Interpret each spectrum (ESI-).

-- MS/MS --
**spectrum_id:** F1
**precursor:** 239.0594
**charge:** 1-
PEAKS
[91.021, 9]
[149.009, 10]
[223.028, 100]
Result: Formula candidates: C11H12ClN2O2-, score 0.64. Top candidate: [M-H]- of C11H13ClN2O2. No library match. Retention 122 s.

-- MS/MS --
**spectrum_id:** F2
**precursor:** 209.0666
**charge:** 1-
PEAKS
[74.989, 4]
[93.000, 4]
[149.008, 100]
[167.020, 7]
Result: Formula candidates: C6H8F3N4O-, score 0.71. Top candidate: [M-H]- of C6H9F3N4O. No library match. Retention 118 s.

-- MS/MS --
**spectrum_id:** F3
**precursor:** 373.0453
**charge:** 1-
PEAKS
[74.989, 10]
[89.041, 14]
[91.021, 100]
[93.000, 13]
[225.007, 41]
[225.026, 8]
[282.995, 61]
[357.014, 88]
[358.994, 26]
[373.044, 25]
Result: Formula candidates: C12H13N4O8S-, score 0.16. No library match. Retention 121 s.

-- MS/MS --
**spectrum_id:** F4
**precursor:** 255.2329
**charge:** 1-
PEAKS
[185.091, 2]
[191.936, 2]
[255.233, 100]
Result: Ion formula probably C16H31O2-. A better scan would help confirm this. Retention 123 s.

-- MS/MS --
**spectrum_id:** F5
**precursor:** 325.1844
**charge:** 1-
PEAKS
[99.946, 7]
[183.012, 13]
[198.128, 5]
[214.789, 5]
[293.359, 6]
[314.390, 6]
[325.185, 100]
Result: Composition C18H29O3S-; not identified further. A better scan would help confirm this. Retention 122 s.

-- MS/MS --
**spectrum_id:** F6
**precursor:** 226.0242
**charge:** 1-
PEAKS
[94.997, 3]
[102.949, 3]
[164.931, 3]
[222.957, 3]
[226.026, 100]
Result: Likely inorganic or metal-containing ion. Estimated probability 0.65. Retention 92 s.

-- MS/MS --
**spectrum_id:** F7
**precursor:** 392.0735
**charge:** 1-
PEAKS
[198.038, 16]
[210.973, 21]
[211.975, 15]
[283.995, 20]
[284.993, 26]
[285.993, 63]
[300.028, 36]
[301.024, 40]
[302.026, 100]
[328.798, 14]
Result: Formula candidates: C17H18N3O4S2-, score 0.11. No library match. Retention 129 s.

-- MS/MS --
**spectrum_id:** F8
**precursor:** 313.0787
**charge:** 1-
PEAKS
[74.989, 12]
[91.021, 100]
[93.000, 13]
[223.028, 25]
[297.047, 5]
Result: Formula candidates: C14H18ClN2O2S-, score 0.31. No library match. Retention 125 s.

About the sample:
Source: Homo sapiens
Acquired on: Thermo Scientific Q Exactive Orbitrap
Time: run-in end (before transplantation)
Treatment: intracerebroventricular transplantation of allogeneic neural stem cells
Method: lipidomics negative mode
Clinical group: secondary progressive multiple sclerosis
Material: cerebrospinal fluid
Sample: time group: REND
Dataset: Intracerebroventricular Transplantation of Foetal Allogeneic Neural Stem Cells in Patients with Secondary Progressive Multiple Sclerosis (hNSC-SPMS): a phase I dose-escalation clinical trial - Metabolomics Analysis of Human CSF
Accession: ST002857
